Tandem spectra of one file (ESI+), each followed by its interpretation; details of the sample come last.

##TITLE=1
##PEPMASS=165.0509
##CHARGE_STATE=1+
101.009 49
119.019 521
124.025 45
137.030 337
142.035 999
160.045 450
Reads as magnesium adduct ion (MgC6H9N2O2+). It comes off at 1.0 min.

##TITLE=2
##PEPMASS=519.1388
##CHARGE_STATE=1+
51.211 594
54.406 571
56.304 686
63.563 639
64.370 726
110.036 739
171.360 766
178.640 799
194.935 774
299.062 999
Reads as siloxane background ion. A better scan would help confirm this. It comes off at 1.0 min.

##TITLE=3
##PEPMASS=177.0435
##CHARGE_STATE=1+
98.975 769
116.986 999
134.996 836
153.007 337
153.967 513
Reads as calcium adduct ion (CaC5H13O4+). It comes off at 1.0 min.

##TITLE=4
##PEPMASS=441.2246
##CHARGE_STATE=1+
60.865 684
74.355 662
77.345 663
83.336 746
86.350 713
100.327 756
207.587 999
Tentative composition C24H34NaO6+. This ion alone may not settle the call. Much of the strong signal is not assigned to this ion. It comes off at 1.0 min.

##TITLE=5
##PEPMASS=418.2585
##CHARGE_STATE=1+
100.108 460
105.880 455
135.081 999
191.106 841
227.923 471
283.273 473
Tentative composition C24H36NO5+. A better scan would help confirm this. Much of the strong signal is not assigned to this ion. It comes off at 1.0 min.

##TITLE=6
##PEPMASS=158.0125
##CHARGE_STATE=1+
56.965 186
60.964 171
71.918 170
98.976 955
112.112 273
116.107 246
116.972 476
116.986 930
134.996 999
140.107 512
Reads as inorganic or metal-containing ion. The spectrum may be mixed. It comes off at 1.0 min.

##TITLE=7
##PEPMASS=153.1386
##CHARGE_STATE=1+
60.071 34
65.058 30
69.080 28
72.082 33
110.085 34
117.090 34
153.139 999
Tentative composition C9H17N2+. It comes off at 1.0 min.

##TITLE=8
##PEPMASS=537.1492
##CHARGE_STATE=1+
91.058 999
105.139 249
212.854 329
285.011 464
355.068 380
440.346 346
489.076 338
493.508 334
Reads as siloxane background ion. A better scan would help confirm this. It comes off at 1.0 min.

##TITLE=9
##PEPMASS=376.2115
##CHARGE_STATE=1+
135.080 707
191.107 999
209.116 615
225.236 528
[M+NH4]+ of C21H26O5, probably Bisphenol A (2,3-dihydroxypropyl) glycidyl ether, CC(C)(c1ccc(OCC(O)CO)cc1)c1ccc(OCC2CO2)cc1. Class: Benzene and substituted derivatives. It comes off at 1.0 min.
Chance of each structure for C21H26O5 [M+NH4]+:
  Bisphenol A (2,3-dihydroxypropyl) glycidyl ether, CC(C)(c1ccc(OCC(O)CO)cc1)c1ccc(OCC2CO2)cc1: 0.83
  COC(O)COc1ccc(C(C)(C)c2ccc(OCC3CO3)cc2)cc1: 0.07
  none of these: 0.10
Assigned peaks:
  135.080: C9H11O+
  191.107: C12H15O2+

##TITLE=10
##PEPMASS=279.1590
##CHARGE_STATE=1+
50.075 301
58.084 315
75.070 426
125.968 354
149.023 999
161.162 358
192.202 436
Ion formula C16H23O4+; adduct and structure open. Much of the strong signal is not assigned to this ion. The spectrum may be mixed. It comes off at 1.0 min.

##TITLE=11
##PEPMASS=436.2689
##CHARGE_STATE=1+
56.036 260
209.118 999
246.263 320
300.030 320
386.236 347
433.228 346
Tentative composition C24H38NO6+. A better scan would help confirm this. It comes off at 1.1 min.

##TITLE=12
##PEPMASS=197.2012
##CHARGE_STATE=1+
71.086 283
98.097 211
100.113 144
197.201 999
Tentative composition C12H25N2+. It comes off at 1.1 min.
Assigned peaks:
  71.086: C5H11+
  98.097: C6H12N+
  100.113: C6H14N+
  197.201: precursor

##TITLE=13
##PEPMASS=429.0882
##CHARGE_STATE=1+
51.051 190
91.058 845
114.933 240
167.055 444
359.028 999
Reads as siloxane background ion. A better scan would help confirm this. It comes off at 1.1 min.

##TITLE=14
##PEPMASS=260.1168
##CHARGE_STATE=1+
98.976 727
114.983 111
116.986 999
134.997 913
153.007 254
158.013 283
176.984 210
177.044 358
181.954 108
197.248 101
Reads as calcium adduct ion (CaC10H22NO4+). It comes off at 1.1 min.

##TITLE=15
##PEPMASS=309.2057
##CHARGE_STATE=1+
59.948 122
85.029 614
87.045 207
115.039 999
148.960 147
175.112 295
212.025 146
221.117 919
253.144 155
Ion C18H29O4+, likely [M+H]+ of C18H28O4; structure open. It comes off at 1.1 min.
Assigned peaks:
  85.029: C4H5O2+
  87.045: C4H7O2+
  115.039: C5H7O3+
  175.112: C12H15O+
  221.117: C13H17O3+
  253.144: C14H21O4+

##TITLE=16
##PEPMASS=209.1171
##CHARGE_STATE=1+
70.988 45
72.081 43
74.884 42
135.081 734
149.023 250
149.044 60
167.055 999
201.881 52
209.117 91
Tentative composition C12H17O3+. May be an in-source fragment. Much of the strong signal is not assigned to this ion. The spectrum may be mixed. It comes off at 1.1 min.

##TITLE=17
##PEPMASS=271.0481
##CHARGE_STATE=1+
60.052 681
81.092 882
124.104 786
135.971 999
Tentative composition C11H12ClN2O4+. This ion alone may not settle the call. Much of the strong signal is not assigned to this ion. It comes off at 1.1 min.

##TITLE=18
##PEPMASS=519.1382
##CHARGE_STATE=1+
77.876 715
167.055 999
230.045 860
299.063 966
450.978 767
Reads as siloxane background ion. A better scan would help confirm this. It comes off at 1.1 min.

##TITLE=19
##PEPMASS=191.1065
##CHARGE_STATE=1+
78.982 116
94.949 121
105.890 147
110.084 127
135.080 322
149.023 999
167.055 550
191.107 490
Ion formula C12H15O2+; adduct and structure open. This ion alone may not settle the call. Much of the strong signal is not assigned to this ion. The spectrum may be mixed. It comes off at 1.1 min.

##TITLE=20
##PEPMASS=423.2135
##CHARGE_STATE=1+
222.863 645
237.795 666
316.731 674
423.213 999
Tentative composition C24H32NaO5+. This ion alone may not settle the call. Much of the strong signal is not assigned to this ion. It comes off at 1.1 min.

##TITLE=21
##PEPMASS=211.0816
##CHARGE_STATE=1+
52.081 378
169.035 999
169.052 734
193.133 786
Tentative composition C7H15O7+. Much of the strong signal is not assigned to this ion. The spectrum may be mixed. It comes off at 1.1 min.

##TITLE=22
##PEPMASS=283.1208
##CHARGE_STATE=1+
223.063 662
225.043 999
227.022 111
Reads as siloxane background ion. It comes off at 1.2 min.

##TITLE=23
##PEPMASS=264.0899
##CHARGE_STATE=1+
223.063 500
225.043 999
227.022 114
Reads as siloxane background ion. It comes off at 1.2 min.

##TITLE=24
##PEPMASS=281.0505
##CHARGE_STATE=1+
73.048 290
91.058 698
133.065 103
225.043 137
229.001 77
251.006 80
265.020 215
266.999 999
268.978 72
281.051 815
Reads as siloxane background ion. It comes off at 1.2 min.

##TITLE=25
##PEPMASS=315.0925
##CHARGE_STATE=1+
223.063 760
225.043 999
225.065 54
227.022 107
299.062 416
Reads as siloxane background ion. It comes off at 1.2 min.

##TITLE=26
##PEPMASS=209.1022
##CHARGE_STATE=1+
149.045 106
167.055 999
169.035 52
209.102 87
Tentative composition C8H17O6+. It comes off at 1.2 min.
Chance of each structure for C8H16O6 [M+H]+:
  propan-2-yl (2S,3R,4R)-2,3,4,5-tetrahydroxypentanoate, CC(C)OC(=O)C(O)C(O)C(O)CO: 0.19
  none of these: 0.81
Assigned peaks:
  149.045: C5H9O5+
  167.055: C5H11O6+
  209.102: precursor

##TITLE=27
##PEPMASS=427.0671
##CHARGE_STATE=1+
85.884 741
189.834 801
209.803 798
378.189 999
Reads as inorganic or metal-containing ion. It comes off at 1.2 min.

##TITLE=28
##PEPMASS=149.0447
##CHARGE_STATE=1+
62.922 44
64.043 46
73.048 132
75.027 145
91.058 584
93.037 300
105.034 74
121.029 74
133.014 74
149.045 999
Ion formula C5H9O5+; adduct and structure open. This ion alone may not settle the call. It comes off at 1.2 min.

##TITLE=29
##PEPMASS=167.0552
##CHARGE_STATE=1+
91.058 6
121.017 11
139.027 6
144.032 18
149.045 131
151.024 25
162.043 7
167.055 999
[M+H]+ of C5H10O6; best candidate, uncertain: Xylonic acid, O=C(O)C(O)C(O)C(O)CO. It comes off at 1.2 min.
Chance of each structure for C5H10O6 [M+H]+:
  Xylonic acid, O=C(O)C(O)C(O)C(O)CO: 0.70
  none of these: 0.30
Assigned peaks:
  149.045: C5H9O5+
  151.024: C4H7O6+
  167.055: precursor

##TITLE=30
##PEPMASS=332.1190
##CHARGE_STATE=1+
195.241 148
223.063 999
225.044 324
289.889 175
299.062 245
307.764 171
Reads as siloxane background ion. It comes off at 1.2 min.

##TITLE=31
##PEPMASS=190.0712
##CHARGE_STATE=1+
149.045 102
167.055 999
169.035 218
Reads as siloxane background ion. It comes off at 1.2 min.

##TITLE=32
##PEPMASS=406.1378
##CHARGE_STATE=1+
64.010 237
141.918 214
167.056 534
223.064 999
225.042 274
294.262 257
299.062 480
Reads as siloxane background ion. It comes off at 1.2 min.

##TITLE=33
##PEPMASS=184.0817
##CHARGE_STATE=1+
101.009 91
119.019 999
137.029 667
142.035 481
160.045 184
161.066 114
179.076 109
Reads as magnesium adduct ion (MgC7H14NO3+). It comes off at 1.2 min.

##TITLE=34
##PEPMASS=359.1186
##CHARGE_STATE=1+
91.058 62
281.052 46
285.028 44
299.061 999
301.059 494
Reads as siloxane background ion. It comes off at 1.2 min.

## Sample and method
Source: Homo sapiens
MS platform: Thermo Scientific Q Exactive Orbitrap
Material: cerebrospinal fluid
Treatment: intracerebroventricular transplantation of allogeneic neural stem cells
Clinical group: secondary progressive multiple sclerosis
Method: lipidomics positive mode
Time: 12 months after transplantation
Run details: time group: FU12
Title: Intracerebroventricular Transplantation of Foetal Allogeneic Neural Stem Cells in Patients with Secondary Progressive Multiple Sclerosis (hNSC-SPMS): a phase I dose-escalation clinical trial - Metabolomics Analysis of Human CSF
Repository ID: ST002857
